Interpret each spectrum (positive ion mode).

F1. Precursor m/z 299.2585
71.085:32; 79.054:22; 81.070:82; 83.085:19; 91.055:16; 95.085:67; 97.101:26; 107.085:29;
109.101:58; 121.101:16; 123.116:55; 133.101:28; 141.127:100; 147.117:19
Tentatively 10-Oxooctadecanoic acid, CCCCCCCCC(=O)CCCCCCCCC(=O)O (C18H34O3, [M+H]+). Class: Fatty Acyls. Observed at 7.2 min.
Peak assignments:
- 147.117: C11H15+ loss of C7H20O3
- 141.127: C9H17O+ loss of C9H18O2
- 133.101: C10H13+ loss of C8H22O3
- 123.116: C9H15+ loss of C9H20O3
- 121.101: C9H13+ loss of C9H22O3
- 109.101: C8H13+ loss of C10H22O3
- 107.085: C8H11+ loss of C10H24O3
- 97.101: C7H13+
- 95.085: C7H11+
- 91.055: C7H7+
- 83.085: C6H11+
- 81.070: C6H9+
- 79.054: C6H7+
- 71.085: C5H11+
Candidates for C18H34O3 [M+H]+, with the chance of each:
- 0.65 10-Oxooctadecanoic acid, CCCCCCCCC(=O)CCCCCCCCC(=O)O
- 0.35 not listed

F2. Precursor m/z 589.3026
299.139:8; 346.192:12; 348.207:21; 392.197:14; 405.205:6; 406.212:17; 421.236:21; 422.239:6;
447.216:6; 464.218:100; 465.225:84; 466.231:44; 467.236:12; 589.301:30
Likely formula C33H40N4O6 ([M+H]+, ion C33H41N4O6+). Class: Tetrapyrroles and derivatives. Observed at 4.6 min.
Peak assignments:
- 589.301: C33H41N4O6+ precursor
- 465.225: C26H31N3O5+•
- 464.218: C26H30N3O5+ loss of C7H11NO
- 447.216: C28H31O5+ loss of C5H10N4O
- 406.212: C24H28N3O3+ loss of C9H13NO3
- 405.205: C26H29O4+ loss of C7H12N4O2
- 392.197: C23H26N3O3+ loss of C10H15NO3
- 348.207: C22H26N3O+
- 346.192: C22H24N3O+
- 299.139: C17H19N2O3+
Candidates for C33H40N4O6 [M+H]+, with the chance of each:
- 0.13 CC=C1C(=CC2=NC(=Cc3[nH]c(CC4NC(=O)C(CC)=C4C)c(C)c3CCC(=O)O)C(CCC(=O)O)=C2C)NC(=O)C1C (in silico)
- 0.87 not listed

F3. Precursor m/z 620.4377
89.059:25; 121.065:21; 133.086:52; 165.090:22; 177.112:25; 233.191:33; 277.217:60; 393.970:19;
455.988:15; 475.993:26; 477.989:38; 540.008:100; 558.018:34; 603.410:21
Composition C32H62NO10+; not identified further. Class: Benzene and substituted derivatives. Observed at 6.7 min.
Peak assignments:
- 603.410: C32H59O10+ loss of NH3
- 277.217: C18H29O2+
- 233.191: C16H25O+
- 177.112: C8H17O4+
- 165.090: C10H13O2+
- 133.086: C6H13O3+
- 121.065: C8H9O+
- 89.059: C4H9O2+

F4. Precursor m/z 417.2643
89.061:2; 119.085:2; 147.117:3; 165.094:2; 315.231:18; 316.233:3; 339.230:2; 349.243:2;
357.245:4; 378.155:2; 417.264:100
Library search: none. No formula scored well. By mass alone: 147.117 C11H15+, 119.085 C9H11+. Observed at 6.4 min.

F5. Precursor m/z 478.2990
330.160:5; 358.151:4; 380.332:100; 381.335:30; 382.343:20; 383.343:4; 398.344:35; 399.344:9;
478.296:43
Ion formula probably C27H44NO4S+. This scan alone may not settle the call. Observed at 4.5 min.
Peak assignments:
- 478.296: C27H44NO4S+ precursor
- 380.332: C27H42N+ loss of H2O4S

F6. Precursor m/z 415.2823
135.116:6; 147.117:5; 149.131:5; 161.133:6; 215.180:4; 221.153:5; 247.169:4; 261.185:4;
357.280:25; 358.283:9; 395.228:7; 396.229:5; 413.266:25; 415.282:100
Composition C24H40NaO4+; not identified further. Observed at 5.9 min.

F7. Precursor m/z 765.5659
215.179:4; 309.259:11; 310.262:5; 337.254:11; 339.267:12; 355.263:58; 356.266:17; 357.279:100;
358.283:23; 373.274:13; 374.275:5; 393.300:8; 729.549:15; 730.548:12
Ion formula probably C48H77O7+. Observed at 8.5 min.
Peak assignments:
- 393.300: C24H41O4+
- 373.274: C24H37O3+
- 357.279: C24H37O2+
- 355.263: C24H35O2+
- 339.267: C24H35O+
- 337.254: C24H33O+
- 309.259: C23H33+
- 215.179: C16H23+
Candidates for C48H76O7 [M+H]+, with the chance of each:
- 0.28 CC(CCC(=O)OC1CCC2(C)C(CCC3C2CC(O)C2(C)C(C(C)CCC(=O)O)CCC32)C1)C1CCC2C3CCC4CC(O)CCC4(C)C3CC(=O)C12C
- 0.72 not listed

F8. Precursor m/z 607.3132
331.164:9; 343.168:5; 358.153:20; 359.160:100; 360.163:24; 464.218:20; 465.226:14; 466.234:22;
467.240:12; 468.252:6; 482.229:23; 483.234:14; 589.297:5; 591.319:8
Ion formula probably C33H43N4O7+. Class: Tetrapyrroles and derivatives. Observed at 3.9 min.
Peak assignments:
- 483.234: C26H33N3O6+•
- 482.229: C26H32N3O6+ loss of C7H11NO
- 468.252: C31H34NO3+ loss of C2H9N3O4
- 467.240: C26H33N3O5+•
- 466.234: C26H32N3O5+ loss of C7H11NO2
- 464.218: C26H30N3O5+ loss of C7H13NO2
- 359.160: C19H23N2O5+
- 358.153: C19H22N2O5+•
- 331.164: C18H23N2O4+

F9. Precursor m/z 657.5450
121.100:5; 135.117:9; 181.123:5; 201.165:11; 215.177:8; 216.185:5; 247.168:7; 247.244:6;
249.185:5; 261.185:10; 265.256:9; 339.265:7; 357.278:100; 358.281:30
Likely formula C42H72O5 ([M+H]+, ion C42H73O5+). Class: Steroids and steroid derivatives. This scan alone may not settle the call. Observed at 9.4 min.
Peak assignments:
- 357.278: C24H37O2+
- 261.185: C17H25O2+
- 249.185: C16H25O2+
- 247.168: C16H23O2+
- 181.123: C11H17O2+
- 135.117: C10H15+
Candidates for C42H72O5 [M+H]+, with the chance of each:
- 0.23 CCCCCCCCC=CCCCCCCCC(=O)OC1CCC2(C)C(CCC3C2CC(O)C2(C)C(C(C)CCC(=O)O)CCC32)C1
- 0.06 CCCCCCCCC=CCCCCCCCC(=O)OC1CCC2(C)C(C1)CC(O)C1C2CCC2(C)C(C(C)CCC(=O)O)CCC12 (in silico)
- 0.03 CCCCCCCCC=CCCCCCCCC(=O)OC1CC2CC(O)CCC2(C)C2CCC3(C)C(C(C)CCC(=O)O)CCC3C12
- 0.68 not listed

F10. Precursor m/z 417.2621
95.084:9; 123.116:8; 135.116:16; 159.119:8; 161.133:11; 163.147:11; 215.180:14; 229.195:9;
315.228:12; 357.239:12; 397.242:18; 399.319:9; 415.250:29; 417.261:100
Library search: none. No formula scored well. Mass differences fit C2H4O2 to 357.239. By mass alone: 161.133 C12H17+, 123.116 C9H15+. Observed at 6.9 min.

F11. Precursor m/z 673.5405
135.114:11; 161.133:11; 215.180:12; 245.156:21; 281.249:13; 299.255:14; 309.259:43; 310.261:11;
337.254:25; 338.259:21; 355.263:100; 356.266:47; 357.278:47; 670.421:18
[M+H]+ of C42H72O6; probably CCCCCCCCC=CCCCCCCCC(=O)OC1CCC2(C)C(C1)CC(O)C1C2CC(O)C2(C)C(C(C)CCC(=O)O)CCC12 or a near isomer. Class: Steroids and steroid derivatives. Observed at 9.4 min.
Peak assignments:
- 357.278: C24H37O2+
- 355.263: C24H35O2+
- 309.259: C23H33+
- 215.180: C16H23+
- 161.133: C12H17+
Candidates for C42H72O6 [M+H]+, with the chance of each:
- 0.08 CCCCCCCCC=CCCCCCCCC(=O)OC1CCC2(C)C(C1)CC(O)C1C2CC(O)C2(C)C(C(C)CCC(=O)O)CCC12
- 0.03 CCCCCCC(O)CC=CCCCCCCCC(=O)OC1CCC2(C)C(CCC3C2CC(O)C2(C)C(C(C)CCC(=O)O)CCC32)C1 (in silico)
- 0.89 not listed

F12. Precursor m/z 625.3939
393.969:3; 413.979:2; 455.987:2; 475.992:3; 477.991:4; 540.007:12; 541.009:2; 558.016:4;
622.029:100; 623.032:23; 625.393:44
Ion formula probably C34H57O10+. The call may need more than this one scan. Much of the strong signal is not assigned to this ion. Observed at 6.1 min.

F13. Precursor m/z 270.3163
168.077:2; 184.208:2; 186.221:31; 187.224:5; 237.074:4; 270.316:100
Composition C18H40N+; not identified further. Class: Organonitrogen compounds. This scan alone may not settle the call. Observed at 6.0 min.
Peak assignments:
- 270.316: C18H40N+ precursor
- 186.221: C12H28N+ loss of C6H12

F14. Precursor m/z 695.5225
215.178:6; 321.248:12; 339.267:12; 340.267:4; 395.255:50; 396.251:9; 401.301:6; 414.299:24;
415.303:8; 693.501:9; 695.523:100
Ion formula probably C42H72NaO6+. This scan alone may not settle the call. Observed at 9.3 min.
Peak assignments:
- 695.523: C42H72NaO6+ precursor
- 401.301: C24H42NaO3+
- 396.251: C22H36O6+•
- 395.255: C24H36NaO3+
- 339.267: C24H35O+

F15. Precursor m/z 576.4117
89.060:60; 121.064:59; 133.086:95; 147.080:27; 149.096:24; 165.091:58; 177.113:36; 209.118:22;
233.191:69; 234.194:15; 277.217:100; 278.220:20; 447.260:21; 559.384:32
Tentatively Anapoe-X-114, CC(C)(C)CC(C)(C)c1ccc(OCCOCCOCCOCCOCCOCCOCCOCCO)cc1 (C30H54O9, [M+NH4]+). Observed at 6.7 min.
Peak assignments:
- 559.384: C30H55O9+ loss of NH3
- 447.260: C22H39O9+ loss of C8H19N
- 277.217: C18H29O2+
- 209.118: C12H17O3+
- 177.113: C8H17O4+
- 165.091: C10H13O2+
- 149.096: C10H13O+
- 147.080: C10H11O+
- 133.086: C6H13O3+
- 121.064: C8H9O+
- 89.060: C4H9O2+
Candidates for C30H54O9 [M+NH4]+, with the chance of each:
- 0.51 Anapoe-X-114, CC(C)(C)CC(C)(C)c1ccc(OCCOCCOCCOCCOCCOCCOCCOCCO)cc1
- 0.11 CCCCCCCCc1ccc(OCCOCCOCCOCCOCCOCCOCCOCCO)cc1
- 0.38 not listed

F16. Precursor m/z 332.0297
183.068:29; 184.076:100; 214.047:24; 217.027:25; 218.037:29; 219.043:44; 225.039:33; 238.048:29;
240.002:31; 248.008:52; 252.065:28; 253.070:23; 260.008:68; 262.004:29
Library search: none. Candidate ion formulas, none certain: C14H10ClF3NO3+ 0.48. Observed at 5.5 min.

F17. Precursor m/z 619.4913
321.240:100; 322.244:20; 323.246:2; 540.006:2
Ion formula probably C36H68NaO6+. Observed at 7.2 min.
Peak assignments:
- 321.240: C18H34NaO3+

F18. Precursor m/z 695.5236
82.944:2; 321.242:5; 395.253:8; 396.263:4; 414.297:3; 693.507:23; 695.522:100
Ion formula probably C42H72NaO6+. Observed at 9.3 min.

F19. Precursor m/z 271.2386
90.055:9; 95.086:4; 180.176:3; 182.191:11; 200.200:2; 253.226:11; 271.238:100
Ion formula probably C15H31N2O2+. Observed at 4.9 min.
Peak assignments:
- 271.238: C15H31N2O2+ precursor
- 200.200: C12H26NO+ loss of C3H5NO
- 182.191: C12H24N+ loss of C3H7NO2
- 95.086: C7H11+ loss of C8H20N2O2
- 90.055: C3H8NO2+ loss of C12H23N

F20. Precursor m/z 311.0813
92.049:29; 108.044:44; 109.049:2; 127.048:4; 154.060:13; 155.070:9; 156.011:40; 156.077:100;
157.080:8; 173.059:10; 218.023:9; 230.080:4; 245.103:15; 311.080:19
[M+H]+ of C12H14N4O4S, probably Sulfadimethoxine, COc1cc(NS(=O)(=O)c2ccc(N)cc2)nc(OC)n1. Class: Benzene and substituted derivatives. Observed at 3.8 min.
Peak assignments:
- 311.080: C12H15N4O4S+ precursor
- 245.103: C12H13N4O2+ loss of H2O2S
- 218.023: C6H8N3O4S+ from *S(=O)(=O)Nc1cc(OC)nc(OC)n1
- 156.077: C6H10N3O2+ from *Nc1cc(OC)nc(OC)n1
- 156.011: C6H6NO2S+ from *S(=O)(=O)c1ccc(N)cc1
- 155.070: C8H11O3+ loss of C4H4N4OS
- 108.044: C6H6NO+
- 92.049: C6H6N+ from *c1ccc(N)cc1
Candidates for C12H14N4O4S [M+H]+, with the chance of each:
- 0.79 Sulfadimethoxine, COc1cc(NS(=O)(=O)c2ccc(N)cc2)nc(OC)n1
- 0.09 sulphamoprine, COc1cc(OC)nc(NS(=O)(=O)c2ccc(N)cc2)n1
- 0.05 Sulfadoxine, COc1ncnc(NS(=O)(=O)c2ccc(N)cc2)c1OC
- 0.07 not listed

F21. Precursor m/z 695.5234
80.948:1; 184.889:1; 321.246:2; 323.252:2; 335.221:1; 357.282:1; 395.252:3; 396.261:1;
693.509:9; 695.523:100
Ion formula probably C42H72NaO6+. This scan alone may not settle the call. Observed at 9.3 min.

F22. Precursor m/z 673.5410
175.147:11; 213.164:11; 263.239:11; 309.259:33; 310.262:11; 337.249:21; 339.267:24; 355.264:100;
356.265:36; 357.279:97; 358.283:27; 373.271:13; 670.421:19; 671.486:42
Composition C42H73O6+; not identified further. This scan alone may not settle the call. Observed at 9.3 min.
Peak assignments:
- 357.279: C24H37O2+
- 355.264: C24H35O2+
- 339.267: C24H35O+
- 309.259: C23H33+
- 213.164: C16H21+

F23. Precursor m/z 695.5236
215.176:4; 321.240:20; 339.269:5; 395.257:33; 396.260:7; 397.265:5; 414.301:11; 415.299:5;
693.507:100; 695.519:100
Ion formula probably C42H72NaO6+. Observed at 9.3 min.

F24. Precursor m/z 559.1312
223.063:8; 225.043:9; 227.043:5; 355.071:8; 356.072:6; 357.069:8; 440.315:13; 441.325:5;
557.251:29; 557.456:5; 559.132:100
Reads as siloxane background ion. This scan alone may not settle the call. Observed at 8.3 min.

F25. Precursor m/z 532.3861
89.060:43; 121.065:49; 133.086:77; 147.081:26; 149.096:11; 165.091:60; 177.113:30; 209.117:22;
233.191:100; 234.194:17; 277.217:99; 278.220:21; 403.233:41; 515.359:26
[M+NH4]+ of C28H50O8, probably CC(C)(C)CC(C)(C)c1ccc(OCCOCCOCCOCCOCCOCCOCCO)cc1. Class: Benzene and substituted derivatives. Observed at 6.7 min.
Peak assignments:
- 515.359: C28H51O8+ loss of NH3
- 403.233: C20H35O8+ from *c1ccc(OCCOCCOCCOCCOCCOCCOCCO)cc1
- 277.217: C18H29O2+ from *CCOCCOc1ccc(C(C)(C)CC(C)(C)C)cc1
- 233.191: C16H25O+ from *CCOc1ccc(C(C)(C)CC(C)(C)C)cc1
- 209.117: C12H17O3+
- 165.091: C10H13O2+
- 149.096: C10H13O+
- 147.081: C10H11O+
- 121.065: C8H9O+
Candidates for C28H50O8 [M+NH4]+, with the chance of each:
- 0.76 CC(C)(C)CC(C)(C)c1ccc(OCCOCCOCCOCCOCCOCCOCCO)cc1
- 0.24 not listed

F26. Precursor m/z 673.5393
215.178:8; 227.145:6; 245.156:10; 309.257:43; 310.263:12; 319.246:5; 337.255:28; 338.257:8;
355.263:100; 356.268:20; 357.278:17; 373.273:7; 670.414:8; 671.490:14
Composition C42H73O6+; not identified further. This scan alone may not settle the call. Observed at 9.3 min.
Peak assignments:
- 373.273: C24H37O3+
- 357.278: C24H37O2+
- 355.263: C24H35O2+
- 309.257: C23H33+

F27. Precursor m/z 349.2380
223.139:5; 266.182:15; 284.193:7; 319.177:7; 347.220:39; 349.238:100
Ion formula probably C21H33O4+. This scan alone may not settle the call. Observed at 6.3 min.

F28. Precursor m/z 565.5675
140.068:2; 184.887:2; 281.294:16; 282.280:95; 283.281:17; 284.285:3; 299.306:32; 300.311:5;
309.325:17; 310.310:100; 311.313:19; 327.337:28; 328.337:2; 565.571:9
[M+H]+ of C36H72N2O2; probably N-[2-(hexadecanoylamino)ethyl]octadecanamide, CCCCCCCCCCCCCCCCCC(=O)NCCNC(=O)CCCCCCCCCCCCCCC or a near isomer. Class: Fatty Acyls. Observed at 9.4 min.
Peak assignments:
- 565.571: C36H73N2O2+ precursor
- 327.337: C20H43N2O+
- 310.310: C20H40NO+
- 309.325: C20H41N2+
- 299.306: C18H39N2O+
- 282.280: C18H36NO+
Candidates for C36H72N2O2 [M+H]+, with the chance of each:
- 0.73 N-[2-(hexadecanoylamino)ethyl]octadecanamide, CCCCCCCCCCCCCCCCCC(=O)NCCNC(=O)CCCCCCCCCCCCCCC
- 0.27 not listed

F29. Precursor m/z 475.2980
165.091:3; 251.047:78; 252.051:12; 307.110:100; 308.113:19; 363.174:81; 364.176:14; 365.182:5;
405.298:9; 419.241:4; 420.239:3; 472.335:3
Likely formula C28H43O4P ([M+H]+, ion C28H44O4P+). Class: Organic phosphoric acids and derivatives. Observed at 7.8 min.
Peak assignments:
- 307.110: C16H20O4P+ loss of C12H24
- 251.047: C12H12O4P+
Candidates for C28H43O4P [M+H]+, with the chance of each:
- 0.30 bis(2,4-ditert-butylphenyl) hydrogen phosphate, CC(C)(C)c1ccc(OP(=O)(O)Oc2ccc(C(C)(C)C)cc2C(C)(C)C)c(C(C)(C)C)c1
- 0.07 bis(2,6-ditert-butylphenyl) hydrogen phosphate, CC(C)(C)c1cccc(C(C)(C)C)c1OP(=O)(O)Oc1c(C(C)(C)C)cccc1C(C)(C)C
- 0.04 CC(C)(C)CC(C)(C)c1ccc(OP(=O)(O)Oc2ccc(C(C)(C)CC(C)(C)C)cc2)cc1
- 0.03 bis(3,5-ditert-butylphenyl) hydrogen phosphate, CC(C)(C)c1cc(OP(=O)(O)Oc2cc(C(C)(C)C)cc(C(C)(C)C)c2)cc(C(C)(C)C)c1
- 0.56 not listed

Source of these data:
Source: Homo sapiens
Acquired on: maXis
Preparation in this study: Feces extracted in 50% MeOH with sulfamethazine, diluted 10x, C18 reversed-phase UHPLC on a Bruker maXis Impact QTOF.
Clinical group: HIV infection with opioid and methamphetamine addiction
Treatment: with buffer
Method: C18 RP-UHPLC, Bruker maXis Impact
Material: feces
Extract: 50% methanol
Study: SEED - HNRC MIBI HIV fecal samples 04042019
